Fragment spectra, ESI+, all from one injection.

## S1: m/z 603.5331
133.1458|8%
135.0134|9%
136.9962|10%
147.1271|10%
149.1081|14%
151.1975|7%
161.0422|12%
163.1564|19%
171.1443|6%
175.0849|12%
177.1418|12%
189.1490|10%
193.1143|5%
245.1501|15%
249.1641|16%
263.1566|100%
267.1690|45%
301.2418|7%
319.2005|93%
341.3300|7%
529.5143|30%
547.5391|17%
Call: The ion is C39H71O4+. A better scan would help confirm this. It comes off at 1283 s.

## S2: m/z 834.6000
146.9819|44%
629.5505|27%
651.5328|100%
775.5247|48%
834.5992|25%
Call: Tentative composition C46H86NNaO8P+. Likely class: Glycerophospholipids. It comes off at 1285 s.
Peaks:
- 834.5992: C46H86NNaO8P+ precursor
- 775.5247: C43H77NaO8P+
- 629.5505: C41H73O4+
- 146.9819: C2H5NaO4P+

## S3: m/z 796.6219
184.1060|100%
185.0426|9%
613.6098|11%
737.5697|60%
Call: Tentative composition C46H87NO7P+. A better scan would help confirm this. Some main peaks are unassigned, so the spectrum may be mixed. It comes off at 1291 s.

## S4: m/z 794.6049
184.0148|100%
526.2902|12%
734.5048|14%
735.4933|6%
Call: A weak lead: PC 38:3, C46H86NO8P, [M+H-H2O]+. A better scan would help confirm this. It comes off at 1293 s.
Peaks:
- 526.2902: C27H45NO7P+
- 184.0148: C7H7NO3P+

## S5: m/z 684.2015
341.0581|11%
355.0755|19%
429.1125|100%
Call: Reads as siloxane background ion. A better scan would help confirm this. It comes off at 1306 s.

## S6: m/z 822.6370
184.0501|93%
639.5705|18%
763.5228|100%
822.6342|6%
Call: Tentative composition C48H89NO7P+. A better scan would help confirm this. It comes off at 1308 s.
Peaks:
- 822.6342: C48H89NO7P+ precursor
- 639.5705: C43H75O3+

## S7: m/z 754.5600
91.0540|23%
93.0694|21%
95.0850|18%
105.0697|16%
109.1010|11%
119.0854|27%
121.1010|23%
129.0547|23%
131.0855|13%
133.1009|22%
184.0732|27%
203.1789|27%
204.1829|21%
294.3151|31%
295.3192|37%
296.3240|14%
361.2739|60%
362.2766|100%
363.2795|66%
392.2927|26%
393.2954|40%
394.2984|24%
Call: Small ions: 133.1009 C10H13+, 131.0855 C10H11+, 129.0547 C6H9O3+, 121.1010 C9H13+, 119.0854 C9H11+, 109.1010 C8H13+, 105.0697 C8H9+, 95.0850 C7H11+, 93.0694 C7H9+, 91.0540 C7H7+. It comes off at 1315 s.

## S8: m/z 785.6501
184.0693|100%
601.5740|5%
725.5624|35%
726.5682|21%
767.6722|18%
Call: Tentative composition C45H90N2O6P+. It comes off at 1321 s.

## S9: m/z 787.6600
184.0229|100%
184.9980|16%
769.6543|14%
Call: Tentative composition C45H90N2O6P+. What was isolated is the M+2 isotope of that ion. It comes off at 1323 s.

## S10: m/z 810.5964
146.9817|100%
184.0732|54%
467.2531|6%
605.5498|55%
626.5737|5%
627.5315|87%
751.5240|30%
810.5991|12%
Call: The ion is C44H86NNaO8P+. A better scan would help confirm this. It comes off at 1325 s.
Peaks:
- 810.5991: C44H86NNaO8P+ precursor
- 751.5240: C41H77NaO8P+
- 467.2531: C23H41NaO6P+
- 146.9817: C2H5NaO4P+

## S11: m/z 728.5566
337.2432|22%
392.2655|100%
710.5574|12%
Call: The ion is C41H79NO7P+. A better scan would help confirm this. It comes off at 1329 s.

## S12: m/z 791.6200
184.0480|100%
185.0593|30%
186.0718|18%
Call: Tentative composition C47H84NO8+. What was isolated is the M+1 isotope of that ion. It comes off at 1331 s.

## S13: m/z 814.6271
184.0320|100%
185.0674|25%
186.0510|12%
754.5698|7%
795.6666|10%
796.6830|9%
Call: Tentative composition C46H89NO8P+. A better scan would help confirm this. It comes off at 1334 s.

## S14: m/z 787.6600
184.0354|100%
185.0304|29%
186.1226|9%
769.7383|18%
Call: Tentative composition C45H90N2O6P+. What was isolated is the M+2 isotope of that ion. It comes off at 1346 s.

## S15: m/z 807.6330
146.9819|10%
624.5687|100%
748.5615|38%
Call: A weak lead: SM 40:2;O2, C45H89N2O6P, [M+Na]+. It comes off at 1347 s.
Peaks:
- 748.5615: C42H80NNaO6P+
- 146.9819: C2H5NaO4P+

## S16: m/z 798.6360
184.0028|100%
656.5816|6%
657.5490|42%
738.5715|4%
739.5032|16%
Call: Tentative composition C46H89NO7P+. It comes off at 1350 s.

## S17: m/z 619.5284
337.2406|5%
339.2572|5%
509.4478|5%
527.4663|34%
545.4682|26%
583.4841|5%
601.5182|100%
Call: Tentative composition C39H71O5+. It comes off at 1351 s.
Peaks:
- 601.5182: C39H69O4+
- 527.4663: C32H63O5+

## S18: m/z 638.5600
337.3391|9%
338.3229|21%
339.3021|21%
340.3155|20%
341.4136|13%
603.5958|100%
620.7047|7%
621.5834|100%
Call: Reads as inorganic or metal-containing ion. It comes off at 1352 s.

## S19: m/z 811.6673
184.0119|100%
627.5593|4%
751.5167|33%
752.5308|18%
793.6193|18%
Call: Tentative composition C47H92N2O6P+. A better scan would help confirm this. It comes off at 1354 s.

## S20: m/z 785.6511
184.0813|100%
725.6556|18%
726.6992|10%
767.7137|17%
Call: Tentative composition C45H90N2O6P+. It comes off at 1358 s.

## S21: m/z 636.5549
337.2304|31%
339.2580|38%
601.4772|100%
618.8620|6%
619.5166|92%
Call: The ion is C39H74NO5+. A better scan would help confirm this. Some main peaks are unassigned, so the spectrum may be mixed. It comes off at 1359 s.

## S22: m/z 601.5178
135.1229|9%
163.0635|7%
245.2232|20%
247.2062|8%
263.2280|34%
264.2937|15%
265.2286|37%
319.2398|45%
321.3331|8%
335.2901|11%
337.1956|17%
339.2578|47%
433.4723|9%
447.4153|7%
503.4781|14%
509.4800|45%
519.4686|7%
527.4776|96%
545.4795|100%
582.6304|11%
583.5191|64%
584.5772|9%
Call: Tentative composition C39H69O4+. A better scan would help confirm this. Some main peaks are unassigned, so the spectrum may be mixed. It comes off at 1359 s.

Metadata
Sample origin: Homo sapiens
Instrument: LTQ Velos ETD
Preparation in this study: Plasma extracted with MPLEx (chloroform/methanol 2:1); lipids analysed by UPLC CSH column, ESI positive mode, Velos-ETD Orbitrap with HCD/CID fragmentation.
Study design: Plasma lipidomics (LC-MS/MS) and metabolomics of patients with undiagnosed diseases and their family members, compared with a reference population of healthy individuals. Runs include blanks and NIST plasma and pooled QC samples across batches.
Material: blood plasma
Clinical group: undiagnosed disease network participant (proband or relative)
Method: LC-MS/MS lipidomics, positive mode
Project: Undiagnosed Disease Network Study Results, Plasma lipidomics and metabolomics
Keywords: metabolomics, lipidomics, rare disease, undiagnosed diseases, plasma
